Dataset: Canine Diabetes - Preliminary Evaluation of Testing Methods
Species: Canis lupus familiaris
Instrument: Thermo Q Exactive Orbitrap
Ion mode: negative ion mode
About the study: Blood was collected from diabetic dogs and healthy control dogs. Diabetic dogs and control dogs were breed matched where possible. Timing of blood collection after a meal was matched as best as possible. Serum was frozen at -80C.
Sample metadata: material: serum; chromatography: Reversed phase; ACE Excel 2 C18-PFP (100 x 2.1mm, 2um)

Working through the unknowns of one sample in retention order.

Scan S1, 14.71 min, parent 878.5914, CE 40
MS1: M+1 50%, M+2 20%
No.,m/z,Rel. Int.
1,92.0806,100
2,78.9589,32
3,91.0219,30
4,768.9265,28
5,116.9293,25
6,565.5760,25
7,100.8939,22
Ion formula probably C49H85NO10P-. A better scan would help confirm this. Much of the strong signal is not assigned to this ion.

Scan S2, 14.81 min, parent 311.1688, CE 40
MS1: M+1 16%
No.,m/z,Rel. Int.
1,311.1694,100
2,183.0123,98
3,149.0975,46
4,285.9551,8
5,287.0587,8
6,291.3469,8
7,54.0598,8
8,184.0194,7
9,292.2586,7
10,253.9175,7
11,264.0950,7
Ranked ion formulas (unconfirmed): C17H27O3S- (43% of fragment height). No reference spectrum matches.

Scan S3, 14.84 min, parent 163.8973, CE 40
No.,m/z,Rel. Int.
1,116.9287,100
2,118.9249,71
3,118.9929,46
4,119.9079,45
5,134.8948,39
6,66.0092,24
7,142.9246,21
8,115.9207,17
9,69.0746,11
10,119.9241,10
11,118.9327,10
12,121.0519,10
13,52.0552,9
Reads as inorganic or metal-containing ion. Estimated probability 0.80.

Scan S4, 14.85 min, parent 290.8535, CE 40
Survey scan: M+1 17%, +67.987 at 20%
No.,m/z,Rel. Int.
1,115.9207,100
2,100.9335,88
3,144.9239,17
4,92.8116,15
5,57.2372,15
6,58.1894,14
Reads as inorganic or metal-containing ion. Estimated probability 0.80.

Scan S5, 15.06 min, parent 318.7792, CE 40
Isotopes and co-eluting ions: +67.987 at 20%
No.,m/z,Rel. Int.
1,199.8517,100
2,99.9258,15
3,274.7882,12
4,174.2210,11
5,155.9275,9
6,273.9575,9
Reads as inorganic or metal-containing ion. Estimated probability 0.80.

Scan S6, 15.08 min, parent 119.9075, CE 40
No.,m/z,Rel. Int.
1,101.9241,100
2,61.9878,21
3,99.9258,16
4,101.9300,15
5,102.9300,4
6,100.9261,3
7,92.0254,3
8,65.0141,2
Reads as inorganic or metal-containing ion. Estimated probability 0.80. The spectrum may be mixed.

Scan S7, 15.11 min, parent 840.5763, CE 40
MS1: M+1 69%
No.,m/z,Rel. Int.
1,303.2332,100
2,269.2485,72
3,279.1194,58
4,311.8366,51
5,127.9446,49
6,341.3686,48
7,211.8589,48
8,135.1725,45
Ion formula probably C46H83NO10P-.

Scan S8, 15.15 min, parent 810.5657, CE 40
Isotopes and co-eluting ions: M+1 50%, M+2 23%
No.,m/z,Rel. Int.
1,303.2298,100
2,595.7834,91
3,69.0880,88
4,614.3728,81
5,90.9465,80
Ion formula probably C45H81NO9P-. Much of the strong signal is not assigned to this ion.

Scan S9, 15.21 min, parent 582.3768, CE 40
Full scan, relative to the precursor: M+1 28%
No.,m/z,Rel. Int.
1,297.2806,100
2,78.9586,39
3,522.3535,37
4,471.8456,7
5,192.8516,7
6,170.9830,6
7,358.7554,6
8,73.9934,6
Tentatively the lipid LPC 19:0 (C27H56NO7P, [M+HCOO]-). Estimated probability 0.58.
Peak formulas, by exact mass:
m/z 78.9586 O3P-
m/z 297.2806 C19H37O2-

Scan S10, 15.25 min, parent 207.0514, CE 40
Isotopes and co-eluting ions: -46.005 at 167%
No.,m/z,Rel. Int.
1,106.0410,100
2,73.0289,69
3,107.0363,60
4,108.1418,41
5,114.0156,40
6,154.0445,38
Ion formula C7H11O7-; adduct and structure open. A better scan would help confirm this.

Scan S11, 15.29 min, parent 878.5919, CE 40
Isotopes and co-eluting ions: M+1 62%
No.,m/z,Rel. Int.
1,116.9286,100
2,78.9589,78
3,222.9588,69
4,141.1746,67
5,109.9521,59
Ion formula probably C49H85NO10P-. A better scan would help confirm this. Much of the strong signal is not assigned to this ion.

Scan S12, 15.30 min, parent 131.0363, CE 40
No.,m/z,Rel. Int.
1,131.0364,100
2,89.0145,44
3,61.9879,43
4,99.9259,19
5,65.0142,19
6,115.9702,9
Ion formula C6H3N4-; adduct and structure open.

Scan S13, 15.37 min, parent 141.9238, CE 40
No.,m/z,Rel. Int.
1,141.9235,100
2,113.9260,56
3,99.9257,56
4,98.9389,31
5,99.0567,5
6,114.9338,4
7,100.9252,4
Reads as inorganic or metal-containing ion. Estimated probability 0.80.

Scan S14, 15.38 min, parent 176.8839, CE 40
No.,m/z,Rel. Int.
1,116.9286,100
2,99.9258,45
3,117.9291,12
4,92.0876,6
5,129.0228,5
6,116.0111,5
Reads as inorganic or metal-containing ion. Estimated probability 0.80. The spectrum may be mixed.

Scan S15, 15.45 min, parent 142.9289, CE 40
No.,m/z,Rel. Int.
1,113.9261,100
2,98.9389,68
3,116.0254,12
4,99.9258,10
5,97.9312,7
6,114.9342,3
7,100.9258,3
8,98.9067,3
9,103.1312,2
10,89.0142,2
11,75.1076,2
Reads as inorganic or metal-containing ion. Estimated probability 0.80.

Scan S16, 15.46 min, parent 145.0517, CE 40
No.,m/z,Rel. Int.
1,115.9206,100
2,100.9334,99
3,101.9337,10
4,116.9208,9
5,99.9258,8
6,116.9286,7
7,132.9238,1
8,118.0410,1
Reads as inorganic or metal-containing ion. Estimated probability 0.80. The spectrum may be mixed.

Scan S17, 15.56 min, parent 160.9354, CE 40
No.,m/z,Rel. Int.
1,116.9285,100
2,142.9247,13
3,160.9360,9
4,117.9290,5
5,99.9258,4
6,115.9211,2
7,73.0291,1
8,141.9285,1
Reads as inorganic or metal-containing ion. Estimated probability 0.80.

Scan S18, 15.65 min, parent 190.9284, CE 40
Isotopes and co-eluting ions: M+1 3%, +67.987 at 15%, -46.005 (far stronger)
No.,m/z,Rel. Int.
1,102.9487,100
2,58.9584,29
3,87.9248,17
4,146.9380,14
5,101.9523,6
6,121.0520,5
Reads as inorganic or metal-containing ion. Estimated probability 0.80.

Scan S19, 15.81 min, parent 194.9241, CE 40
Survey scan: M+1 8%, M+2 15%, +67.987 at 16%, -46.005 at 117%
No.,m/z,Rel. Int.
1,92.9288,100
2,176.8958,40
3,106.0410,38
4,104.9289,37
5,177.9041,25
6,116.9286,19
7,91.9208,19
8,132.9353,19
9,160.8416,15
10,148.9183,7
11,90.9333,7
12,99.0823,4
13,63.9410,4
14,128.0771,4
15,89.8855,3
Reads as inorganic or metal-containing ion. Estimated probability 0.80.

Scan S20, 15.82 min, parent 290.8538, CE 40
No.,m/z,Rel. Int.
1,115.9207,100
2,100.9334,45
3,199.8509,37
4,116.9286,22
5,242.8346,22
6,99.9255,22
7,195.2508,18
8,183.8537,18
Reads as inorganic or metal-containing ion. Estimated probability 0.80.

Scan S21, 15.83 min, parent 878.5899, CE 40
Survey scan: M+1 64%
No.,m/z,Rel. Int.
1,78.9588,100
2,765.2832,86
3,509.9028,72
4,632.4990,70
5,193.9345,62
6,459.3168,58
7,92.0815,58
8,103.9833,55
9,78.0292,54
Ion formula probably C47H86NNaO10P-. Another ion of the same compound would help confirm this.

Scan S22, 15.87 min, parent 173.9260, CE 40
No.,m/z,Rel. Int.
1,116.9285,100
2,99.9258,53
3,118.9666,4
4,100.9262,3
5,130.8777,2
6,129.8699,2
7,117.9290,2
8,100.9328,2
Reads as inorganic or metal-containing ion. Estimated probability 0.80.

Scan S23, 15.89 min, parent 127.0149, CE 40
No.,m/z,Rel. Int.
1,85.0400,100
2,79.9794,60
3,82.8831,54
Ion formula probably C4H3N2O3-. Much of the strong signal is not assigned to this ion.

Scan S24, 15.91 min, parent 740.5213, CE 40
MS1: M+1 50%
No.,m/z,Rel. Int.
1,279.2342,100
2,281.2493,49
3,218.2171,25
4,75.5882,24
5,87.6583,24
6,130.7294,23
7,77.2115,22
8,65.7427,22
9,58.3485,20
Ion C41H75NO8P-, likely [M-H]- of C41H76NO8P; structure open. Likely class: Glycerophospholipids. A better scan would help confirm this. Estimated probability 0.85.
Peak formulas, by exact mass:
m/z 281.2493 C18H33O2-

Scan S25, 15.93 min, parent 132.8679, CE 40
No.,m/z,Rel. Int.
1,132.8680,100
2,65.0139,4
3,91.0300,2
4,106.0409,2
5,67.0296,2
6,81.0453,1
No confident formula. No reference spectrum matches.
